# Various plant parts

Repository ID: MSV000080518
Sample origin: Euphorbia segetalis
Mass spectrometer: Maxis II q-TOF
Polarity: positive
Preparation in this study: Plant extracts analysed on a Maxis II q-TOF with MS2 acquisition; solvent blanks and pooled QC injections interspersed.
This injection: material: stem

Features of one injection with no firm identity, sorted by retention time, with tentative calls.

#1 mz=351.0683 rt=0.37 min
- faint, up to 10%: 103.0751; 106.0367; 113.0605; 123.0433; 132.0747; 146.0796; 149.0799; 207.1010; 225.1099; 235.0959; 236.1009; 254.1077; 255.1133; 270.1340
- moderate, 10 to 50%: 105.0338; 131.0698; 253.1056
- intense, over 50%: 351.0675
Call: The ion is C11H20KO10+. Another ion of the same compound would help confirm this.

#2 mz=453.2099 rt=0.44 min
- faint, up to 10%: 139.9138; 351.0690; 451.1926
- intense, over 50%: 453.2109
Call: Best ion formula, uncertain: C18H38KO10+. Another ion of the same compound would help confirm this.

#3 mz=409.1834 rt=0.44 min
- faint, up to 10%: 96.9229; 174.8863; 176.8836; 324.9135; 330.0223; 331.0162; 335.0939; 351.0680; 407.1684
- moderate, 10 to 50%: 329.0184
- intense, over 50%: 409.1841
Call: Best ion formula, uncertain: C16H34KO9+. Another ion of the same compound would help confirm this.

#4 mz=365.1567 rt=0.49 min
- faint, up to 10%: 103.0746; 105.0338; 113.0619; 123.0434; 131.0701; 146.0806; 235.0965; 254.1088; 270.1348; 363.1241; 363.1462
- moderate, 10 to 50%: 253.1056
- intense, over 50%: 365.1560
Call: Best ion formula, uncertain: C14H30KO8+. Another ion of the same compound would help confirm this.

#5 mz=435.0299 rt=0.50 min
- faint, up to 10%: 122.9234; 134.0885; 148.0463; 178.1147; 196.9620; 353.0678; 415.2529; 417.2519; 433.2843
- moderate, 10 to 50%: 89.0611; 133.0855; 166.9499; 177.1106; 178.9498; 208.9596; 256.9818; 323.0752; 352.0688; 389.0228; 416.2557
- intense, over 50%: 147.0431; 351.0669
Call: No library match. Formula: undetermined. Mass differences fit CH2O2 to 389.0228. Low-mass fragments fit 89.0611 C4H9O2+.

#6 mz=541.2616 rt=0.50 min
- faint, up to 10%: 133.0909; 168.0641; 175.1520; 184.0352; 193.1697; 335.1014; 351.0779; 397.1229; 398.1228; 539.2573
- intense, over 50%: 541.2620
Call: The ion is C22H46KO12+. Another ion of the same compound would help confirm this.

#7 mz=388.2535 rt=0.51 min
- faint, up to 10%: 90.0652; 134.0883; 163.0387; 177.0554; 178.1120; 221.1352; 239.1472; 242.0981; 265.1614; 283.1741 [C12H27O7+]; 291.0616; 327.2002 [C14H31O8+]; 373.2328
- moderate, 10 to 50%: 89.0610 [C4H9O2+]; 177.1114 [C8H17O4+]; 372.2298; 388.2531 [precursor]
- intense, over 50%: 133.0858 [C6H13O3+]; 371.2266 [C16H35O9+]
Call: [M+NH4]+ of C16H34O9, probably Octaethylene glycol, OCCOCCOCCOCCOCCOCCOCCOCCO. Likely class: Organooxygen compounds.
Chance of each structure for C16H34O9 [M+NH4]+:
- 87% Octaethylene glycol, OCCOCCOCCOCCOCCOCCOCCOCCO
- 13% something else

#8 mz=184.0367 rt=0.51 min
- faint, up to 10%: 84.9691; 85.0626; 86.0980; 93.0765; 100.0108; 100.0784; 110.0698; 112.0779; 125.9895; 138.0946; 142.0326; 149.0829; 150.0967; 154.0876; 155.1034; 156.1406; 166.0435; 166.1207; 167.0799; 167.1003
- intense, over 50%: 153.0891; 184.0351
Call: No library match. Formula: undetermined.

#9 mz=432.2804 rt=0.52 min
- faint, up to 10%: 134.0898; 178.1134; 239.1476; 265.1635; 283.1721; 309.1908; 327.2000 [C14H31O8+]; 371.2256 [C16H35O9+]; 417.2578
- moderate, 10 to 50%: 89.0614 [C4H9O2+]; 177.1111 [C8H17O4+]; 221.1370 [C10H21O5+]; 416.2558; 432.2796 [precursor]
- intense, over 50%: 133.0859 [C6H13O3+]; 415.2528 [C18H39O10+]
Call: [M+NH4]+ of C18H38O10, probably Nonaethylene glycol, OCCOCCOCCOCCOCCOCCOCCOCCOCCO. Likely class: Organooxygen compounds.
Chance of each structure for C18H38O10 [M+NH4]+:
- 87% Nonaethylene glycol, OCCOCCOCCOCCOCCOCCOCCOCCOCCO
- 13% something else

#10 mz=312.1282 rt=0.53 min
- moderate, 10 to 50%: 85.0299 [C4H5O2+]; 97.0285 [C5H5O2+]; 103.0377 [C4H7O3+]; 103.0769 [C5H11O2+]; 115.0381 [C5H7O3+]; 127.0393 [C6H7O3+]; 133.0490 [C5H9O4+]; 163.0594 [C6H11O5+]; 174.0745 [C7H12NO4+]; 177.1095; 195.1223 [C8H19O5+]; 221.1371 [C10H21O5+]; 294.1143; 295.1040 [C11H19O9+]; 297.1543; 297.1905; 312.1266 [precursor]
- intense, over 50%: 89.0602 [C4H9O2+]; 132.0643 [C5H10NO3+]; 133.0866 [C6H13O3+]; 145.0481 [C6H9O4+]; 150.0755 [C5H12NO4+]
Call: Best ion formula, uncertain: C11H22NO9+.

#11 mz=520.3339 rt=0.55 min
- faint, up to 10%: 87.0456 [C4H7O2+]; 131.0694; 134.0907; 175.0951 [C8H15O4+]; 175.1468 [C13H19+]; 178.1151; 191.1400; 193.1570 [C13H21O+]; 265.1620 [C12H25O6+]; 283.1751; 309.1898; 415.2509; 459.2765 [C20H43O11+]; 505.3099; 518.3507
- moderate, 10 to 50%: 89.0614 [C4H9O2+]; 177.1110 [C8H17O4+]; 221.1381 [C10H21O5+]; 504.3090
- intense, over 50%: 133.0857 [C6H13O3+]; 503.3060 [C22H47O12+]; 520.3326 [precursor]
Call: [M+NH4]+ of C22H46O12, probably undecaethylene glycol, OCCOCCOCCOCCOCCOCCOCCOCCOCCOCCOCCO. Likely class: Organooxygen compounds.
Chance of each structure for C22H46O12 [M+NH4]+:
- 85% undecaethylene glycol, OCCOCCOCCOCCOCCOCCOCCOCCOCCOCCOCCO
- 15% something else

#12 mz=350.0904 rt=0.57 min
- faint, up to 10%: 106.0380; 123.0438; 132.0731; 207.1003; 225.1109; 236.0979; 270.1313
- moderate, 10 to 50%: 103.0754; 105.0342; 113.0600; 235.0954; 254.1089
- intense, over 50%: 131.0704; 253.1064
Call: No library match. Formula: undetermined.

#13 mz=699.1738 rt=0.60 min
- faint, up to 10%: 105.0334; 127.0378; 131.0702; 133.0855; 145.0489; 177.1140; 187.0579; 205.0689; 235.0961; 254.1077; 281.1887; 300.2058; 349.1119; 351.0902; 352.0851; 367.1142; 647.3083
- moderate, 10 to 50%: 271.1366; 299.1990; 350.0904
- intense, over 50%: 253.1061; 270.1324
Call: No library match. Tentative formulas, best first: C30H35O19+ (95% of fragment height); C37H31O14+ (95% of fragment height).

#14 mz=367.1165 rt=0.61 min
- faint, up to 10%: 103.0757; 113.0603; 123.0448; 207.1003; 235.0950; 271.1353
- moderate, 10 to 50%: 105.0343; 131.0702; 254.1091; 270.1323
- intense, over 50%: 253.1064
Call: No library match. Tentative formulas, best first: C14H24O9P+ (94% of fragment height).

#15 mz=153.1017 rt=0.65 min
- faint, up to 10%: 127.0934
- moderate, 10 to 50%: 72.0836; 153.0978
- intense, over 50%: 126.0911 [C7H12NO+]
Call: Best ion formula, uncertain: C8H13N2O+. Possibly formed in the source.

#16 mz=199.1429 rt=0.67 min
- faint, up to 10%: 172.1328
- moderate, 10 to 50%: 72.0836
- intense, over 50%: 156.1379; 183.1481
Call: C10H19N2O2+; most likely C10H18N2O2 as [M+H]+. No structure assigned.

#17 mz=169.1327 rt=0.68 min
- faint, up to 10%: 109.0673; 123.0819; 123.1191; 127.0768; 143.1261; 151.0732; 151.1037
- moderate, 10 to 50%: 72.0830; 153.1007 [C8H13N2O+]; 169.1312
- intense, over 50%: 126.0908 [C7H12NO+]; 142.1218 [C8H16NO+]
Call: C9H17N2O+; most likely C9H16N2O as [M+H]+. No structure assigned.

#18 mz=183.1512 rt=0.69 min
- faint, up to 10%: 85.0666; 157.1408
- moderate, 10 to 50%: 72.0843; 183.1490 [precursor]
- intense, over 50%: 156.1387 [C9H18NO+]
Call: The ion is C10H19N2O+.
Chance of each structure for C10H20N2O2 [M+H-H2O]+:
- 30% Valrocemide, CCCC(CCC)C(=O)NCC(N)=O
- 70% something else

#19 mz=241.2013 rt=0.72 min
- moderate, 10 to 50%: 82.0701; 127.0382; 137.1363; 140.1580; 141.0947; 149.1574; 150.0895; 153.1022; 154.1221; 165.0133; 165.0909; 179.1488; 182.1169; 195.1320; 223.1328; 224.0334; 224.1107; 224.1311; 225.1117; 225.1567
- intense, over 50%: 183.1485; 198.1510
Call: The ion is C12H25N4O+. Another ion of the same compound would help confirm this. Some main peaks are unassigned, so the spectrum may be mixed.

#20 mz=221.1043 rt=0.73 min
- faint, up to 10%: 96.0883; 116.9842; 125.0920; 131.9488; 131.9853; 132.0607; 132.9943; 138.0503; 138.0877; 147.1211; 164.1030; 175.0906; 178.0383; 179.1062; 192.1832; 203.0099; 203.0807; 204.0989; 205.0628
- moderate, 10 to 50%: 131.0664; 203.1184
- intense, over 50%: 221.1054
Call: The ion is C10H18KN2O+. Another ion of the same compound would help confirm this.

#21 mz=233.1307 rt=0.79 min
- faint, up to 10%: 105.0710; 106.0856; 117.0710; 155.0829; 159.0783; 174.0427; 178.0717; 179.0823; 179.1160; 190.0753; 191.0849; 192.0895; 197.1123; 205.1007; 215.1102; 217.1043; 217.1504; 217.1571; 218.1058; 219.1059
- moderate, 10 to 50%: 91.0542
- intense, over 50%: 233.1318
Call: The ion is C18H17+. This scan alone may not settle the call.

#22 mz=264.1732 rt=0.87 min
- faint, up to 10%: 113.0578; 118.0698; 122.0708; 129.0721; 155.0824; 156.0861; 178.1208; 179.0905; 191.0885; 204.0933; 205.1019 [C16H13+]; 218.1037; 219.1224; 229.1168; 231.1196; 234.1351
- moderate, 10 to 50%: 91.0548 [C7H7+]; 105.0702 [C8H9+]; 117.0699 [C9H9+]; 205.1290; 233.1317 [C18H17+]
- intense, over 50%: 264.1735 [precursor]
Call: The ion is C19H22N+. Likely class: Dibenzocycloheptenes. This scan alone may not settle the call.
